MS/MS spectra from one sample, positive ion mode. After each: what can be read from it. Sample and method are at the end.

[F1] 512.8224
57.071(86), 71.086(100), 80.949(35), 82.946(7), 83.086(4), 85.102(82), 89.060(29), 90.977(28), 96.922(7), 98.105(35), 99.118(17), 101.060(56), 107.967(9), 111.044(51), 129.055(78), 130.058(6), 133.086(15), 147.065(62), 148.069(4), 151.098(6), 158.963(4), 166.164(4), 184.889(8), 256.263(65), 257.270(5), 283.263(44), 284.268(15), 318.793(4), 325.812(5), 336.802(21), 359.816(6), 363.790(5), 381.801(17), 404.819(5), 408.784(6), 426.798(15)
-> Low-mass fragments fit 151.098 C7H11N4+, 133.086 C6H13O3+, 129.055 C6H9O3+, 111.044 C6H7O2+, 101.060 C5H9O2+, 99.118 C7H15+, 89.060 C4H9O2+, 85.102 C6H13+, 71.086 C5H11+. RT 7.7 min.

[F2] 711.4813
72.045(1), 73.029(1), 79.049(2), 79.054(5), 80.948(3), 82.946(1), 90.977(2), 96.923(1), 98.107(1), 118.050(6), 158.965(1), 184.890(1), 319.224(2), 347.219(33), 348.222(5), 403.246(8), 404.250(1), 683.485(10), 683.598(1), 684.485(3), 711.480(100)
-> Best ion formula, uncertain: C41H68NaO8+. Confidence 0.66. RT 7.7 min.
Peak assignments: 711.480 = precursor | 683.485 = C40H68NaO7+ loss of CO | 403.246 = C22H36NaO5+ | 347.219 = C19H32NaO4+ | 319.224 = C18H32NaO3+ | 79.054 = C6H7+

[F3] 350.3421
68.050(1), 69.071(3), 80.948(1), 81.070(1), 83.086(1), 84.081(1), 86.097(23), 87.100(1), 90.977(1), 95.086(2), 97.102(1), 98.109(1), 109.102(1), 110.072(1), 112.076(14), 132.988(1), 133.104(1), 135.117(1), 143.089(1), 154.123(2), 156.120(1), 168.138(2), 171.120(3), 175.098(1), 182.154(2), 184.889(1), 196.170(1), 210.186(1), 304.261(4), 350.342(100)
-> Probably FA 18:1 amide of piperidine, C23H43NO, as [M+H]+. Confidence 0.82. RT 7.8 min.
Peak assignments: 350.342 = precursor | 196.170 = C12H22NO+ loss of C11H22 | 182.154 = C11H20NO+ loss of C12H24 | 168.138 = C10H18NO+ loss of C13H26 | 154.123 = C9H16NO+ loss of C14H28 | 135.117 = C10H15+ | 112.076 = C6H10NO+ | 109.102 = C8H13+ | 97.102 = C7H13+ | 95.086 = C7H11+ | 86.097 = C5H12N+ | 84.081 = C5H10N+ | 83.086 = C6H11+ | 81.070 = C6H9+ | 69.071 = C5H9+ | 68.050 = C4H6N+

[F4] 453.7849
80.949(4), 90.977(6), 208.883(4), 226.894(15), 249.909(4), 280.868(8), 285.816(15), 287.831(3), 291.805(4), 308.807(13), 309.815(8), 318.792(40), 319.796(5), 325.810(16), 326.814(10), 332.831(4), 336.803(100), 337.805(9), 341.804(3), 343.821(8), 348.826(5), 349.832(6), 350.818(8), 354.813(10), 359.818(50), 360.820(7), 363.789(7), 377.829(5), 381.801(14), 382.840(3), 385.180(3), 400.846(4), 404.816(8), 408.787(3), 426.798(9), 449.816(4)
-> Likely inorganic or metal-containing ion. Confidence 0.80. RT 7.8 min.

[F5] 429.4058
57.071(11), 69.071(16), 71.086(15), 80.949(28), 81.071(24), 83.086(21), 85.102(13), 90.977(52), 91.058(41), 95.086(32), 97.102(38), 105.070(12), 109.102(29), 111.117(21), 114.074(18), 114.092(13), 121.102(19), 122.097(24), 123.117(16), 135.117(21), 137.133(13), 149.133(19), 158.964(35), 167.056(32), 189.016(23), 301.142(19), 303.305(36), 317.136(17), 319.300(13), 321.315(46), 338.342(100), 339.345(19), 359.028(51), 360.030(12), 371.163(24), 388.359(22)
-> Best ion formula, uncertain: C25H53N2O3+. A better scan would help confirm this. Confidence 0.75. RT 7.8 min.
Peak assignments: 338.342 = C22H44NO+ loss of C3H9NO2 | 321.315 = C22H41O+ loss of C3H12N2O2 | 319.300 = C22H39O+ loss of C3H14N2O2 | 303.305 = C22H39+ loss of C3H14N2O3 | 149.133 = C11H17+ | 137.133 = C10H17+ | 135.117 = C10H15+ | 123.117 = C9H15+ | 122.097 = C8H12N+ | 121.102 = C9H13+ | 114.092 = C6H12NO+ | 111.117 = C8H15+ | 109.102 = C8H13+ | 105.070 = C8H9+ | 97.102 = C7H13+ | 95.086 = C7H11+ | 85.102 = C6H13+ | 83.086 = C6H11+ | 81.071 = C6H9+ | 71.086 = C5H11+ | 69.071 = C5H9+ | 57.071 = C4H9+

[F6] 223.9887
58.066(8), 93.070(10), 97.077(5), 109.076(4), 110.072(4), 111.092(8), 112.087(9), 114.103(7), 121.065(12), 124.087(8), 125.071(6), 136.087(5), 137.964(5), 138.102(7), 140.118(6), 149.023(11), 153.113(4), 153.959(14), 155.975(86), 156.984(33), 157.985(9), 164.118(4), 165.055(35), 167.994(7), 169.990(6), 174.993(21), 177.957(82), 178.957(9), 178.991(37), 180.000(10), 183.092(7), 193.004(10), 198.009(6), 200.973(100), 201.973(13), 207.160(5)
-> Likely inorganic or metal-containing ion. Confidence 0.80. RT 7.8 min.

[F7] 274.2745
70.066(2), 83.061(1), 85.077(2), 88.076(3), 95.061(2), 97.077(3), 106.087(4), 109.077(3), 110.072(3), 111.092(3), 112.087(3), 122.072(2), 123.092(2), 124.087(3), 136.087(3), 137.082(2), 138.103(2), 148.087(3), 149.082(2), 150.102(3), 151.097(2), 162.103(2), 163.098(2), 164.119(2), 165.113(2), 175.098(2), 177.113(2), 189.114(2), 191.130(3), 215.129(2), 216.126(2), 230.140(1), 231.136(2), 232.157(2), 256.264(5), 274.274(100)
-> Best ion formula, uncertain: C16H36NO2+. RT 7.8 min.

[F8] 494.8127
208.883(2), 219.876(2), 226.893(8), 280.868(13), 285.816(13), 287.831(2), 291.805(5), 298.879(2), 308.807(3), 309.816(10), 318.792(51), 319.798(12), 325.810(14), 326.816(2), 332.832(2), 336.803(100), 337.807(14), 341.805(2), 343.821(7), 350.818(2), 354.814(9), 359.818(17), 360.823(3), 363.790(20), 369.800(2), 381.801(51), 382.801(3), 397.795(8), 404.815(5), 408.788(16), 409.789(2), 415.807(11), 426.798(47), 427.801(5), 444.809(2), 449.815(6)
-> Likely inorganic or metal-containing ion. Confidence 0.80. RT 7.8 min.

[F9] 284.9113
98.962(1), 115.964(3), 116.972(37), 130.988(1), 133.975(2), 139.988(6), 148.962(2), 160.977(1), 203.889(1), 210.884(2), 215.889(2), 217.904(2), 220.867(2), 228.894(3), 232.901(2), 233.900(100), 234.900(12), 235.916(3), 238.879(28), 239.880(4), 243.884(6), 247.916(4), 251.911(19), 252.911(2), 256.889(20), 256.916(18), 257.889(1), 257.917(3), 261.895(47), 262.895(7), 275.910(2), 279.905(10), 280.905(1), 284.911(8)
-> Likely inorganic or metal-containing ion. Confidence 0.80. RT 7.8 min.

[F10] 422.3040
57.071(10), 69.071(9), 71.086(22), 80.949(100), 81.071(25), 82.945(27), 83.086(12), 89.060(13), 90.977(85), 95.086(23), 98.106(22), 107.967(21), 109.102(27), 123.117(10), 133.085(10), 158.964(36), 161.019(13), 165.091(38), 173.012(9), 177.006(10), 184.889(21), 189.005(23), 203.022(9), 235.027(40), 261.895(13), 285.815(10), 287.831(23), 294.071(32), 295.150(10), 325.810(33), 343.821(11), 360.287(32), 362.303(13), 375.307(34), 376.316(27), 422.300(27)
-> Low-mass fragments fit 123.117 C9H15+, 109.102 C8H13+, 95.086 C7H11+, 89.060 C4H9O2+, 83.086 C6H11+, 81.071 C6H9+, 71.086 C5H11+, 69.071 C5H9+, 57.071 C4H9+. RT 7.8 min.

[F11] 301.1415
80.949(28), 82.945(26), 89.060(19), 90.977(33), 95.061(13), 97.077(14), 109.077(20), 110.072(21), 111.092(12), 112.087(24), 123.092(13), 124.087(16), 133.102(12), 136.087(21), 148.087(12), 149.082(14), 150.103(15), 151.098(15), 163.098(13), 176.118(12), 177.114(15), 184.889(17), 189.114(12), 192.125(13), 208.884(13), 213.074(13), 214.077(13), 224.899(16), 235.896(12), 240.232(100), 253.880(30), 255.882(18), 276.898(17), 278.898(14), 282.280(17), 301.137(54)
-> The ion is C16H22NaO4+. May be an in-source fragment. RT 7.8 min.

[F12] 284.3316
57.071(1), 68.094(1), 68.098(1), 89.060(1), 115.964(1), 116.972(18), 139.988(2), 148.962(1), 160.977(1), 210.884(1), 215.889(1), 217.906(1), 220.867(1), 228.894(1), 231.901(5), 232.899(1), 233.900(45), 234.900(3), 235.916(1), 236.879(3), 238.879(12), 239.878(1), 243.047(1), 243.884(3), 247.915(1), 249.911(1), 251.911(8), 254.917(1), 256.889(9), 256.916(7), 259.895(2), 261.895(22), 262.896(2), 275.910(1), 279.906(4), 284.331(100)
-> Likely inorganic or metal-containing ion. Confidence 0.80. RT 7.8 min.

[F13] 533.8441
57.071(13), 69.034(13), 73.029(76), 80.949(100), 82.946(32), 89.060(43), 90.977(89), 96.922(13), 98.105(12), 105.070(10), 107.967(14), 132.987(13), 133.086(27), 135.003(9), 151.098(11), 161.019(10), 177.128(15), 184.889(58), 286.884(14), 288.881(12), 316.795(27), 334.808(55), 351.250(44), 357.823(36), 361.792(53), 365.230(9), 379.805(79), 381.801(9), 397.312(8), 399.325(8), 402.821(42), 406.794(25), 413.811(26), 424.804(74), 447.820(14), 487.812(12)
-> Likely inorganic or metal-containing ion. Confidence 0.80. RT 7.9 min.

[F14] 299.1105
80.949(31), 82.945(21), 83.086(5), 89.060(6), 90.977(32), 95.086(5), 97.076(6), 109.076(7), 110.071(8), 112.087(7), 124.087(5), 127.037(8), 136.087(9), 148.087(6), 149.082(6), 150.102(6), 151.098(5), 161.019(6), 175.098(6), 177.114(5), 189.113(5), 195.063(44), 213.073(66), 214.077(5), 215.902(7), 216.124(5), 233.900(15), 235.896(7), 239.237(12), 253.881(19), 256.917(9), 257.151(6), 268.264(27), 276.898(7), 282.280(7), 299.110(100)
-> Best ion formula, uncertain: C12H20NaO7+. A better scan would help confirm this. RT 7.9 min.

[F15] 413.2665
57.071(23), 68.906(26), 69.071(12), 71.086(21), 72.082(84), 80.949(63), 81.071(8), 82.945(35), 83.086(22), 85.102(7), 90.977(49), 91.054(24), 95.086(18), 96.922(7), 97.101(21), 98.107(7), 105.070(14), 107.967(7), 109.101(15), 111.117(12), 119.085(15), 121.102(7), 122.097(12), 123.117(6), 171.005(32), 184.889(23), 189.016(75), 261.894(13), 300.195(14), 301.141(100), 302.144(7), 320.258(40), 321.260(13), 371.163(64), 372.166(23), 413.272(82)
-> Low-mass fragments fit 123.117 C9H15+, 122.097 C8H12N+, 121.102 C9H13+, 119.085 C9H11+, 111.117 C8H15+, 109.101 C8H13+, 105.070 C8H9+, 97.101 C7H13+, 95.086 C7H11+, 91.054 C7H7+, 85.102 C6H13+, 83.086 C6H11+, 81.071 C6H9+, 72.082 C4H10N+, 71.086 C5H11+, 69.071 C5H9+, 57.071 C4H9+. RT 7.9 min.

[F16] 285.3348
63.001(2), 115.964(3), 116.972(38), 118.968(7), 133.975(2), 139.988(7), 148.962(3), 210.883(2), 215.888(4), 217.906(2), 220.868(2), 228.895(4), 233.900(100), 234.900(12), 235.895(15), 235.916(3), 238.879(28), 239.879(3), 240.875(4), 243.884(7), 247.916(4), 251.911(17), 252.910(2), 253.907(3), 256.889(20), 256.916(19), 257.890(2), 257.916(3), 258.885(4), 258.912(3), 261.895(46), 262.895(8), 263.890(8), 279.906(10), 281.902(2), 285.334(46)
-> Likely inorganic or metal-containing ion. Confidence 0.80. RT 7.9 min.

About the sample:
Organism: Mus musculus
MS platform: Q Exactive Plus
Study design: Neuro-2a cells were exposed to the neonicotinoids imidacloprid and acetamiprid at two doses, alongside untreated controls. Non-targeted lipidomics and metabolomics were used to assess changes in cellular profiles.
Treatment: untreated control
Material: cells
Strain: Neuro-2a
Dose: 0
Data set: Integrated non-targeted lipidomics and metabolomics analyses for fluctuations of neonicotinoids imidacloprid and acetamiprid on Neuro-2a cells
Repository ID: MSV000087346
